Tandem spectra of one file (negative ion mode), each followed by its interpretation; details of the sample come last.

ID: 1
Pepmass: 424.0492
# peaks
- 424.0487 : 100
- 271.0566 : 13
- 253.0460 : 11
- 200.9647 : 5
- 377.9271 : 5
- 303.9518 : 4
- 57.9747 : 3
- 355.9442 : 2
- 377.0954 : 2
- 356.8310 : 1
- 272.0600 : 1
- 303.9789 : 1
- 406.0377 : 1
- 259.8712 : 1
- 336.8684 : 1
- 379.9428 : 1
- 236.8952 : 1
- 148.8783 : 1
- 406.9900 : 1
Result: Formula candidates: C13H18N3O9S2- (51% of fragment height). CE 10.

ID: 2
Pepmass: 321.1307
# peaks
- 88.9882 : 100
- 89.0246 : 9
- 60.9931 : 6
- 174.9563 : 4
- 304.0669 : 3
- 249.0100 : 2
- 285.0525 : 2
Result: Fragments with one fitting formula: 89.0246 C3H5O3-. Formula candidates: C12H21N2O8- (50% of fragment height). CE 20.

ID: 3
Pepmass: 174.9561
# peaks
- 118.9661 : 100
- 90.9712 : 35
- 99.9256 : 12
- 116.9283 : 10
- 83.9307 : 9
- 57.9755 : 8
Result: Reads as inorganic or metal-containing ion. CE 50.

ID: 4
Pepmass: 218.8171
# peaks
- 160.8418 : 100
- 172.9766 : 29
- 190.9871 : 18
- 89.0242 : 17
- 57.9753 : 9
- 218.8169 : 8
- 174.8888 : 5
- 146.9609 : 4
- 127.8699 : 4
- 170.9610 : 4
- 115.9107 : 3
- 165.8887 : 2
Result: Reads as inorganic or metal-containing ion. CE 20.

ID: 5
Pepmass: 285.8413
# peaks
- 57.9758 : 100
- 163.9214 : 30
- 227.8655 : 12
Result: Reads as inorganic or metal-containing ion. CE 50.

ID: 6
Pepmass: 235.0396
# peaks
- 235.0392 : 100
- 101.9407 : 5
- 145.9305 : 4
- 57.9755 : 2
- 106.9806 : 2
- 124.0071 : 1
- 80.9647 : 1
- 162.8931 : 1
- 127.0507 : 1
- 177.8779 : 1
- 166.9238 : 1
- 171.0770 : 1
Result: Reads as inorganic or metal-containing ion. CE 20.

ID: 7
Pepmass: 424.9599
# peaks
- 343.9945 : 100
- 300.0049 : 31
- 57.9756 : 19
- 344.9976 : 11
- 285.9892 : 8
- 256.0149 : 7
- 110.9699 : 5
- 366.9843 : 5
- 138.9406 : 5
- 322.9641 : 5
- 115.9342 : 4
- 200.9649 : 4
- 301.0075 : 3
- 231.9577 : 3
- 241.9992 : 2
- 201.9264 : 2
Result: Formula candidates: C11H9N2O12S2- (82% of fragment height). CE 25.

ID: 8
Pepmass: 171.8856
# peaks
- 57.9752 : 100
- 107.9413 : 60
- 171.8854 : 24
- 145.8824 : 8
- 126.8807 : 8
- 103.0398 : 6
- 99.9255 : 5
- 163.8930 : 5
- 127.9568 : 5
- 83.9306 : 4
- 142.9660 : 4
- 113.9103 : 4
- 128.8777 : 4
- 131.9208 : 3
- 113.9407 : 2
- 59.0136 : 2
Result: Ion C2Cl2NS2-, likely [M-H]- of C2HCl2NS2; structure open. CE 25.
Assigned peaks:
- 57.9752 CNS- (loss of CCl2S)
- 107.9413 C2Cl2N- (loss of S2)
- 171.8854 precursor

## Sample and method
Source given for the study: Homo sapiens
Data set: Recurrent unidentified spectra of human plasma (consensus spectra)
